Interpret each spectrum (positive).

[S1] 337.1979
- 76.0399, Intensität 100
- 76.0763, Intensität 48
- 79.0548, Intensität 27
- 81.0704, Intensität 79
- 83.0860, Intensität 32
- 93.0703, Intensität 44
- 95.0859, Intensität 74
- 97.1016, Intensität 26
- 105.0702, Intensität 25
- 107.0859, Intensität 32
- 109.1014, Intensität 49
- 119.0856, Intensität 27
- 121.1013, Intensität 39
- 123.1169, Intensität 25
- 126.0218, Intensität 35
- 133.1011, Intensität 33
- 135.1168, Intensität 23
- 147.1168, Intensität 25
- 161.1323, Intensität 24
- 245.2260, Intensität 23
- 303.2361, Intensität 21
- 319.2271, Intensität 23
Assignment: Small ions: 161.1323 C12H17+, 147.1168 C11H15+, 135.1168 C10H15+, 123.1169 C9H15+, 119.0856 C9H11+, 109.1014 C8H13+, 107.0859 C8H11+, 105.0702 C8H9+, 97.1016 C7H13+, 95.0859 C7H11+, 93.0703 C7H9+, 83.0860 C6H11+, 81.0704 C6H9+, 79.0548 C6H7+, 76.0763 C3H10NO+, 76.0399 C2H6NO2+. No formula scored well. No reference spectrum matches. Elutes at 300 s.

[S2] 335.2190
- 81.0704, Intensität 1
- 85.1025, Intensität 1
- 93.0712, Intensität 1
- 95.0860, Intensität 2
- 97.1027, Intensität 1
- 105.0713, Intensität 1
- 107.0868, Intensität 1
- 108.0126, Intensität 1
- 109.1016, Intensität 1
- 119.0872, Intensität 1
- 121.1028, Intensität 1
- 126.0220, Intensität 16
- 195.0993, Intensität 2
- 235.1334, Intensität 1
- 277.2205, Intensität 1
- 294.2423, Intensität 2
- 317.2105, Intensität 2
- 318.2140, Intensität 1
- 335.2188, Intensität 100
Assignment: Ion formula probably C18H32NaO4+. A better scan would help confirm this. Elutes at 298 s.

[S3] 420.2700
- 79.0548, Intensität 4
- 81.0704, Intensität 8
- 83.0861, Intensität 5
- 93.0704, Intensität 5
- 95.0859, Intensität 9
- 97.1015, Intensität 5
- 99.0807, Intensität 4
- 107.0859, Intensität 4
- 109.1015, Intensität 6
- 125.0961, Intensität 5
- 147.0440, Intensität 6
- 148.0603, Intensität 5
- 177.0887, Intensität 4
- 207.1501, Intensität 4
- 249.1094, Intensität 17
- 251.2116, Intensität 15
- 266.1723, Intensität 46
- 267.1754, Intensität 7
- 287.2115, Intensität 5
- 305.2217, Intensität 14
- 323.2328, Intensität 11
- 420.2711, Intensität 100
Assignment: Ion formula probably C22H39NNaO5+. This ion alone may not settle the call. (p = 0.85). Elutes at 302 s.
Annotated peaks: m/z 420.2711 C22H39NNaO5+ (precursor); m/z 266.1723 C13H25NNaO3+; m/z 249.1094 C12H18NaO4+; m/z 177.0887 C9H14NaO2+; m/z 148.0603 C5H10NO4+; m/z 147.0440 C9H7O2+; m/z 109.1015 C8H13+; m/z 107.0859 C8H11+; m/z 99.0807 C6H11O+; m/z 97.1015 C7H13+; m/z 95.0859 C7H11+; m/z 93.0704 C7H9+; m/z 83.0861 C6H11+; m/z 81.0704 C6H9+; m/z 79.0548 C6H7+

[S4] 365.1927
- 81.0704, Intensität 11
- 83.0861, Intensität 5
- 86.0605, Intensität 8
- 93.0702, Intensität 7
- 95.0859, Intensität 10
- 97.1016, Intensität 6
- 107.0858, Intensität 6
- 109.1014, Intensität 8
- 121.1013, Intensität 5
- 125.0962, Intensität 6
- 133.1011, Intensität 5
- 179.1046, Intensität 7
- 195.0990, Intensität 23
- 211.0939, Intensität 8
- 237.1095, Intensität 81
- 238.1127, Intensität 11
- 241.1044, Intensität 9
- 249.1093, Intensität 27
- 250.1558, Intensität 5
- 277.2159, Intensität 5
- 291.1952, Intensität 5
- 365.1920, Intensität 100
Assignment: Ion formula probably C18H30NaO6+. (p = 0.59). Elutes at 298 s.
Annotated peaks: m/z 365.1920 C18H30NaO6+ (precursor); m/z 291.1952 C18H27O3+ (H3NaO3 lost); m/z 249.1093 C12H18NaO4+; m/z 241.1044 C10H18NaO5+; m/z 237.1095 C11H18NaO4+; m/z 211.0939 C9H16NaO4+; m/z 195.0990 C9H16NaO3+; m/z 179.1046 C9H16NaO2+; m/z 109.1014 C8H13+; m/z 107.0858 C8H11+; m/z 97.1016 C7H13+; m/z 95.0859 C7H11+; m/z 93.0702 C7H9+; m/z 83.0861 C6H11+; m/z 81.0704 C6H9+

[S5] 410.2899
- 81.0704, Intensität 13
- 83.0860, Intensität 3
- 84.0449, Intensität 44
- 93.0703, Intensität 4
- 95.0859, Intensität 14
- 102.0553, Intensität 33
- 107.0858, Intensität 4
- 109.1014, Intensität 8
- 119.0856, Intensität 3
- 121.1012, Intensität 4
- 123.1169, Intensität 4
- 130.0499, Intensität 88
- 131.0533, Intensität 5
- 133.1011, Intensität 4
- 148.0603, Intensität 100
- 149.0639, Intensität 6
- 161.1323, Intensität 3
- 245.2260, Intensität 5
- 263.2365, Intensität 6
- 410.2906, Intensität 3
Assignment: C23H40NO5+; most likely C23H39NO5 as [M+H]+. No structure assigned. Class: Carboxylic acids and derivatives. (p = 0.98). Elutes at 297 s.
Annotated peaks: m/z 410.2906 C23H40NO5+ (precursor); m/z 263.2365 C18H31O+; m/z 245.2260 C18H29+; m/z 148.0603 C5H10NO4+; m/z 130.0499 C5H8NO3+; m/z 123.1169 C9H15+; m/z 109.1014 C8H13+; m/z 102.0553 C4H8NO2+; m/z 95.0859 C7H11+; m/z 84.0449 C4H6NO+; m/z 81.0704 C6H9+

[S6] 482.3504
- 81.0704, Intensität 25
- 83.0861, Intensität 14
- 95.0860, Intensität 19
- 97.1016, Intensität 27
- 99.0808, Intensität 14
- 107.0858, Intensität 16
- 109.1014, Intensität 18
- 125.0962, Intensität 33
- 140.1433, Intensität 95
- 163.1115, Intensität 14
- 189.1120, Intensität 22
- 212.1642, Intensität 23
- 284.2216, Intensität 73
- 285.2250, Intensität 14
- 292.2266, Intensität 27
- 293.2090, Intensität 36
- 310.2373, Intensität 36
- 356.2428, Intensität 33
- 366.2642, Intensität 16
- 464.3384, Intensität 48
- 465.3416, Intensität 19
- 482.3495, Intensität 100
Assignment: Small ions: 140.1433 C9H18N+, 109.1014 C8H13+, 107.0858 C8H11+, 99.0808 C6H11O+, 97.1016 C7H13+, 95.0860 C7H11+, 83.0861 C6H11+, 81.0704 C6H9+. No formula scored well. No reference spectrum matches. Elutes at 299 s.

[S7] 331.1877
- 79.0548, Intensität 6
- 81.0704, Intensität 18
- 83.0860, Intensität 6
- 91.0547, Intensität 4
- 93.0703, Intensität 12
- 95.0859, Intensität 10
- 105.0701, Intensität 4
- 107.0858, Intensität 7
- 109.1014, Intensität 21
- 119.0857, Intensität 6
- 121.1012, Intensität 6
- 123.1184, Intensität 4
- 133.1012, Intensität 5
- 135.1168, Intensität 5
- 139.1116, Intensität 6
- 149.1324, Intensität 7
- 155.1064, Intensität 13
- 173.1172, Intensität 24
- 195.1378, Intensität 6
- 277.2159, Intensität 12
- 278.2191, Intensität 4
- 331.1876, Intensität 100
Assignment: Ion formula probably C18H28NaO4+. (p = 0.53). Elutes at 297 s.
Annotated peaks: m/z 331.1876 C18H28NaO4+ (precursor); m/z 195.1378 C12H19O2+; m/z 173.1172 C9H17O3+; m/z 155.1064 C9H15O2+; m/z 149.1324 C11H17+; m/z 139.1116 C9H15O+; m/z 135.1168 C10H15+; m/z 119.0857 C9H11+; m/z 109.1014 C8H13+; m/z 107.0858 C8H11+; m/z 105.0701 C8H9+; m/z 95.0859 C7H11+; m/z 93.0703 C7H9+; m/z 91.0547 C7H7+; m/z 83.0860 C6H11+; m/z 81.0704 C6H9+; m/z 79.0548 C6H7+

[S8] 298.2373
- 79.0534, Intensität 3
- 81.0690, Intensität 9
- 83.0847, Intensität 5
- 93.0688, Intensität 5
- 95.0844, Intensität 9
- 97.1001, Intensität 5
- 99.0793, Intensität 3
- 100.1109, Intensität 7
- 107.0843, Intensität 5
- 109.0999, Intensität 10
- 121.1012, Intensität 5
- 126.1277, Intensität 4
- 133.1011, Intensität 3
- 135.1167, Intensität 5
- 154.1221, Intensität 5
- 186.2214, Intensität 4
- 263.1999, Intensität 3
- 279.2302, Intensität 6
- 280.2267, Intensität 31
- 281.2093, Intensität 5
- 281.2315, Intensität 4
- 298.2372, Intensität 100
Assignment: Ion formula probably C17H32NO3+. This spectrum alone may not be enough to confirm it. Elutes at 295 s.

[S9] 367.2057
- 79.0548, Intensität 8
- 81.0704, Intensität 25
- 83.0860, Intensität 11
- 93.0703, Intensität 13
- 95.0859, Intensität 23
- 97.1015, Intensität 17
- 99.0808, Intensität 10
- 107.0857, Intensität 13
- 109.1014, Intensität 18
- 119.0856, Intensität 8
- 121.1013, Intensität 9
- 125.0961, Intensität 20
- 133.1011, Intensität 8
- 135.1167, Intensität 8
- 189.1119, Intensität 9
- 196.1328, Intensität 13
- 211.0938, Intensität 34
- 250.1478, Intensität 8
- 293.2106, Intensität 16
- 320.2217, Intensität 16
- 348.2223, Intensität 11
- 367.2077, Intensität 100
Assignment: Small ions: 135.1167 C10H15+, 119.0856 C9H11+, 109.1014 C8H13+, 107.0857 C8H11+, 99.0808 C6H11O+, 97.1015 C7H13+, 95.0859 C7H11+, 93.0703 C7H9+, 83.0860 C6H11+, 81.0704 C6H9+, 79.0548 C6H7+. No formula scored well. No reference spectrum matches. Elutes at 296 s.

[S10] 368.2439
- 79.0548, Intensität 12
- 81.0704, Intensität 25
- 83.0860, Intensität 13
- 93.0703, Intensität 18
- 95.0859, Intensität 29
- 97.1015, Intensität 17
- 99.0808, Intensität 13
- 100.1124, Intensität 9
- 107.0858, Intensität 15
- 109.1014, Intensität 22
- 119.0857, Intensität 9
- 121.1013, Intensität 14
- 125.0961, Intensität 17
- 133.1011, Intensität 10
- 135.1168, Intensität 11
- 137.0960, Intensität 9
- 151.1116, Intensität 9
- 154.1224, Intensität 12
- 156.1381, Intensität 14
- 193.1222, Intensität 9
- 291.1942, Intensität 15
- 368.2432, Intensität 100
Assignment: Ranked ion formulas (unconfirmed): C20H34NO5+ (95% of fragment height). If C20H34NO5+: main product ions: 193.1222 C12H17O2+, 156.1381 C9H18NO+, 154.1224 C9H16NO+, 151.1116 C10H15O+, 137.0960 C9H13O+, 135.1168 C10H15+, 119.0857 C9H11+, 109.1014 C8H13+, 107.0858 C8H11+, 99.0808 C6H11O+, 97.1015 C7H13+, 95.0859 C7H11+, 93.0703 C7H9+, 83.0860 C6H11+, 81.0704 C6H9+, 79.0548 C6H7+. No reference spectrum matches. Elutes at 301 s.

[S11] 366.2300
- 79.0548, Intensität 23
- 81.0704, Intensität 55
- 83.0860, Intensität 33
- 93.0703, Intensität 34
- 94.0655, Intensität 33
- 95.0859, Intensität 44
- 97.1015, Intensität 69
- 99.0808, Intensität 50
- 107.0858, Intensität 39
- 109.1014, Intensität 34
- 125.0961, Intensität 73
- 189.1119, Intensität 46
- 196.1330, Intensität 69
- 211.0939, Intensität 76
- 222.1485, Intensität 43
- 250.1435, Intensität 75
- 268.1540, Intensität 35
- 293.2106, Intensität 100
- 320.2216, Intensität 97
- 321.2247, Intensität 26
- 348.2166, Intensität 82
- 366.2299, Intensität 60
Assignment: Small ions: 109.1014 C8H13+, 107.0858 C8H11+, 99.0808 C6H11O+, 97.1015 C7H13+, 95.0859 C7H11+, 94.0655 C6H8N+, 93.0703 C7H9+, 83.0860 C6H11+, 81.0704 C6H9+, 79.0548 C6H7+. No formula scored well. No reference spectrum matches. Elutes at 295 s.

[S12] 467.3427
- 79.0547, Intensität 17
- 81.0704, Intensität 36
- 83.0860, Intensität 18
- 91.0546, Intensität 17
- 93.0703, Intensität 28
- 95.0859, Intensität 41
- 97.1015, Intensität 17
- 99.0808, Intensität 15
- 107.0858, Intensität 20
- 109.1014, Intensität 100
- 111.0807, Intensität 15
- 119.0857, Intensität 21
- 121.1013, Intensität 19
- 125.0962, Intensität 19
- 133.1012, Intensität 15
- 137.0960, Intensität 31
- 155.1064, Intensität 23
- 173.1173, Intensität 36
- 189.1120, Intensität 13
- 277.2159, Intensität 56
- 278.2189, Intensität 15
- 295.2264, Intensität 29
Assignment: Small ions: 173.1173 C9H17O3+, 137.0960 C9H13O+, 119.0857 C9H11+, 111.0807 C7H11O+, 109.1014 C8H13+, 107.0858 C8H11+, 99.0808 C6H11O+, 97.1015 C7H13+, 95.0859 C7H11+, 93.0703 C7H9+, 91.0546 C7H7+, 83.0860 C6H11+, 81.0704 C6H9+, 79.0547 C6H7+. Often a marker: 91.0546 (benzyl or tropylium); isomers are possible. No formula scored well. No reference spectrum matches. Elutes at 299 s.

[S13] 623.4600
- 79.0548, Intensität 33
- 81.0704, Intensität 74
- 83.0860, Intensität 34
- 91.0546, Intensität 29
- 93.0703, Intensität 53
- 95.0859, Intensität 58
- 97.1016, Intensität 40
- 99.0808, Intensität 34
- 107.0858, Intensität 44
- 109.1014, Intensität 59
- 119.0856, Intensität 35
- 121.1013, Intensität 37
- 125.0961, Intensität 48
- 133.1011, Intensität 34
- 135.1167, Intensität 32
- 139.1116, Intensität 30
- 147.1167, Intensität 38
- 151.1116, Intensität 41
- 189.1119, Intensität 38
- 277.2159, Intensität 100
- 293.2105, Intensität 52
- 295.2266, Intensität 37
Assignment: Small ions: 147.1167 C11H15+, 135.1167 C10H15+, 119.0856 C9H11+, 109.1014 C8H13+, 107.0858 C8H11+, 99.0808 C6H11O+, 97.1016 C7H13+, 95.0859 C7H11+, 93.0703 C7H9+, 91.0546 C7H7+, 83.0860 C6H11+, 81.0704 C6H9+, 79.0548 C6H7+. Often a marker: 91.0546 (benzyl or tropylium); isomers are possible. No formula scored well. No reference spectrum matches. Elutes at 302 s.

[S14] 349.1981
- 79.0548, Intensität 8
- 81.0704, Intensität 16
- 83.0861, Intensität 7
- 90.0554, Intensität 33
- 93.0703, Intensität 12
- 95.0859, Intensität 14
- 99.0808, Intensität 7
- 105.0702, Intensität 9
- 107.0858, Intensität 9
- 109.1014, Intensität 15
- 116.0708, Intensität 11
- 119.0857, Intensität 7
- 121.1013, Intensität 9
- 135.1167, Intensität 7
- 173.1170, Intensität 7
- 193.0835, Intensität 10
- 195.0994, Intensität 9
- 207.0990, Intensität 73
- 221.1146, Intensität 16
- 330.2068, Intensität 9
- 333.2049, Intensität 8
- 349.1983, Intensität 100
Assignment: C18H30NaO5+; most likely C18H30O5 as [M+Na]+. No structure assigned. (p = 0.77). Elutes at 297 s.
Annotated peaks: m/z 349.1983 C18H30NaO5+ (precursor); m/z 221.1146 C11H18NaO3+; m/z 207.0990 C10H16NaO3+; m/z 195.0994 C9H16NaO3+; m/z 193.0835 C9H14NaO3+; m/z 173.1170 C9H17O3+; m/z 135.1167 C10H15+; m/z 119.0857 C9H11+; m/z 109.1014 C8H13+; m/z 107.0858 C8H11+; m/z 105.0702 C8H9+; m/z 99.0808 C6H11O+; m/z 95.0859 C7H11+; m/z 93.0703 C7H9+; m/z 83.0861 C6H11+; m/z 81.0704 C6H9+; m/z 79.0548 C6H7+

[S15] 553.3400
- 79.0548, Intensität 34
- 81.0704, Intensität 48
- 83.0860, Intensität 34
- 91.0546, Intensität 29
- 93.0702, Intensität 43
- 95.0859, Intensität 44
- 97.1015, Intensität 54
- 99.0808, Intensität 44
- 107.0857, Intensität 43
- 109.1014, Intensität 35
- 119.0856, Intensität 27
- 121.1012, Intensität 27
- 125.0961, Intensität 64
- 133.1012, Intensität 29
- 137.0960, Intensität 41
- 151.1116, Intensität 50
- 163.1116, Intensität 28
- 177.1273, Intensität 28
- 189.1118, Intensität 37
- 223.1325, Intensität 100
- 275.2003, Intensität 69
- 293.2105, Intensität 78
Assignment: Small ions: 119.0856 C9H11+, 109.1014 C8H13+, 107.0857 C8H11+, 99.0808 C6H11O+, 97.1015 C7H13+, 95.0859 C7H11+, 93.0702 C7H9+, 91.0546 C7H7+, 83.0860 C6H11+, 81.0704 C6H9+, 79.0548 C6H7+. Often a marker: 91.0546 (benzyl or tropylium); isomers are possible. Ranked ion formulas (unconfirmed): C29H50N2O6P+ (100% of fragment height). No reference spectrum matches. Elutes at 303 s.

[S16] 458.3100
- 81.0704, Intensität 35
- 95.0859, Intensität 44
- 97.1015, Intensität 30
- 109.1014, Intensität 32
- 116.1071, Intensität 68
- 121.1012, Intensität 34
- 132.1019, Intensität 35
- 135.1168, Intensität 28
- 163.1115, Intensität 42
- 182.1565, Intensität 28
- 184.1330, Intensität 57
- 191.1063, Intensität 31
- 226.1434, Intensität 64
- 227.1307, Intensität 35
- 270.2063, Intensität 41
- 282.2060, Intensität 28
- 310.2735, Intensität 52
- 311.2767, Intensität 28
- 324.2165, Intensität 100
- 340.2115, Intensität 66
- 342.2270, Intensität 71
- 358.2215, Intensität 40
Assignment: Small ions: 135.1168 C10H15+, 132.1019 C6H14NO2+, 116.1071 C6H14NO+, 109.1014 C8H13+, 97.1015 C7H13+, 95.0859 C7H11+, 81.0704 C6H9+. Ranked ion formulas (unconfirmed): C24H44NO7+ (96% of fragment height). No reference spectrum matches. Elutes at 296 s.

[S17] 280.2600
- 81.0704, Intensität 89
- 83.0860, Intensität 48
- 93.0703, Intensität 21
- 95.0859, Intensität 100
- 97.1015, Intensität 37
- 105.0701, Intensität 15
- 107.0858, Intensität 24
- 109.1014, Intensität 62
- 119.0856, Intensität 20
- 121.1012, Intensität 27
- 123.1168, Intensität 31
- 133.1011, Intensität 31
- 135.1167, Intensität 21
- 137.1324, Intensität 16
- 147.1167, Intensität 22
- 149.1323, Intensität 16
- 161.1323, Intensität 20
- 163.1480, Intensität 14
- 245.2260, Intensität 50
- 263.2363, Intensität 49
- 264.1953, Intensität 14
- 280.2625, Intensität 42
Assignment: No formula scored well. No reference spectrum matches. Elutes at 301 s.

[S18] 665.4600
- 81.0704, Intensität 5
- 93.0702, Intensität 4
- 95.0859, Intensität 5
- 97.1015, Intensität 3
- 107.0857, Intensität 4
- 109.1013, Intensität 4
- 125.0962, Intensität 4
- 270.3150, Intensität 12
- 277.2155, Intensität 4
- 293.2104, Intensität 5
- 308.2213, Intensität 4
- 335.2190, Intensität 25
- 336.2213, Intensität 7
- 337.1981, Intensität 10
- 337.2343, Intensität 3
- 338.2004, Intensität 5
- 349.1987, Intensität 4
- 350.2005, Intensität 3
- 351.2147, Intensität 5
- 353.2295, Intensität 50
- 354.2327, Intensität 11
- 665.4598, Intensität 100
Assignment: C36H66NaO9+; most likely C36H66O9 as [M+Na]+. No structure assigned. (p = 0.74). Elutes at 300 s.
Annotated peaks: m/z 665.4598 C36H66NaO9+ (precursor); m/z 353.2295 C18H34NaO5+; m/z 351.2147 C18H32NaO5+; m/z 349.1987 C18H30NaO5+; m/z 337.2343 C18H34NaO4+; m/z 337.1981 C17H30NaO5+; m/z 335.2190 C18H32NaO4+; m/z 109.1013 C8H13+; m/z 107.0857 C8H11+; m/z 97.1015 C7H13+; m/z 95.0859 C7H11+; m/z 93.0702 C7H9+; m/z 81.0704 C6H9+

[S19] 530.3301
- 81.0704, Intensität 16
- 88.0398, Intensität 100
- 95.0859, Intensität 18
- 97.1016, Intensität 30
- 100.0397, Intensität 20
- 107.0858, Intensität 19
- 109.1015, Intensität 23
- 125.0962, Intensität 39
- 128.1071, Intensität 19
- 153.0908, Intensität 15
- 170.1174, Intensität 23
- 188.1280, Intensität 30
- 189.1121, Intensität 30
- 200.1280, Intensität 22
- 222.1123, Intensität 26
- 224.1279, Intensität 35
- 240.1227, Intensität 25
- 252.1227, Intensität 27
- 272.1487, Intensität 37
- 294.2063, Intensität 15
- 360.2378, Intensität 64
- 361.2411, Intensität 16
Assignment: Small ions: 128.1071 C7H14NO+, 109.1015 C8H13+, 107.0858 C8H11+, 100.0397 C4H6NO2+, 97.1016 C7H13+, 95.0859 C7H11+, 88.0398 C3H6NO2+, 81.0704 C6H9+. Ranked ion formulas (unconfirmed): C27H48NO9+ (96% of fragment height). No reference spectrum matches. Elutes at 296 s.

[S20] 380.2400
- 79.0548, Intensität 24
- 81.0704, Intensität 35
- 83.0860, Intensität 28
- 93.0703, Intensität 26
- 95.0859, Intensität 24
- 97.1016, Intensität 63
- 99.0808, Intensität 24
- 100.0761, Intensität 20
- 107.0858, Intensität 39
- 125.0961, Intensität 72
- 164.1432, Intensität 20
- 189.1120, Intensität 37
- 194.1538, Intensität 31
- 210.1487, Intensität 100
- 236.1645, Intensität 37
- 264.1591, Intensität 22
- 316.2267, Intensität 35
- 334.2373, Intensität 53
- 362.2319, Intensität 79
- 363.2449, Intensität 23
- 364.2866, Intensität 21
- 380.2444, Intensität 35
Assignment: Small ions: 164.1432 C11H18N+, 107.0858 C8H11+, 100.0761 C5H10NO+, 99.0808 C6H11O+, 97.1016 C7H13+, 95.0859 C7H11+, 93.0703 C7H9+, 83.0860 C6H11+, 81.0704 C6H9+, 79.0548 C6H7+. Ranked ion formulas (unconfirmed): C19H35NNaO5+ (78% of fragment height). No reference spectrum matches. Elutes at 300 s.

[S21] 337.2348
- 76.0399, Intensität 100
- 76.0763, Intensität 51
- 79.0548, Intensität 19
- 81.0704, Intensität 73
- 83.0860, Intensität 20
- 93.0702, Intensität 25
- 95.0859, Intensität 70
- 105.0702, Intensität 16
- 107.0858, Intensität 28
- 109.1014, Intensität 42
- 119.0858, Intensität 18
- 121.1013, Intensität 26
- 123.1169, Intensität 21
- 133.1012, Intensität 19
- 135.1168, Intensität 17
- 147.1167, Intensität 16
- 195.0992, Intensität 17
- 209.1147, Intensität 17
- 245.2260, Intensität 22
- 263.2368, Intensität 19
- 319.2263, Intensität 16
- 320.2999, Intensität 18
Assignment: Small ions: 135.1168 C10H15+, 123.1169 C9H15+, 119.0858 C9H11+, 109.1014 C8H13+, 107.0858 C8H11+, 105.0702 C8H9+, 95.0859 C7H11+, 93.0702 C7H9+, 83.0860 C6H11+, 81.0704 C6H9+, 79.0548 C6H7+, 76.0763 C3H10NO+, 76.0399 C2H6NO2+. No formula scored well. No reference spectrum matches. Elutes at 303 s.

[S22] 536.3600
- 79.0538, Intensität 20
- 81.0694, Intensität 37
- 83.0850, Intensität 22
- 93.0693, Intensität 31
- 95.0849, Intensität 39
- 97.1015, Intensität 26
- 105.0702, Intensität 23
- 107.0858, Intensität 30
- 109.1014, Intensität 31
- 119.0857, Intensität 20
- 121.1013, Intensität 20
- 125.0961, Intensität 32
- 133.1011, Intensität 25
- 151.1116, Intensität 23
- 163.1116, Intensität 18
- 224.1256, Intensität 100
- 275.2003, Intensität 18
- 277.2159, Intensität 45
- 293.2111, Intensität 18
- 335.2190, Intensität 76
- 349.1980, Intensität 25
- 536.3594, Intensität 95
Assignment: Small ions: 119.0857 C9H11+, 109.1014 C8H13+, 107.0858 C8H11+, 105.0702 C8H9+, 97.1015 C7H13+, 83.0850 C6H11+, 81.0694 C6H9+, 79.0538 C6H7+. No formula scored well. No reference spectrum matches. Elutes at 296 s.

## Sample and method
Organism listed for the study: Homo sapiens
Instrument: Q Exactive
Preparation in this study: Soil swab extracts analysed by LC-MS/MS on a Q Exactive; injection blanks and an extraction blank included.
Time: 14 days since placement
Treatment: corpse decomposition
Health: post rupture
Setting: pine forest
Material: soil beneath corpse left hip
Dataset: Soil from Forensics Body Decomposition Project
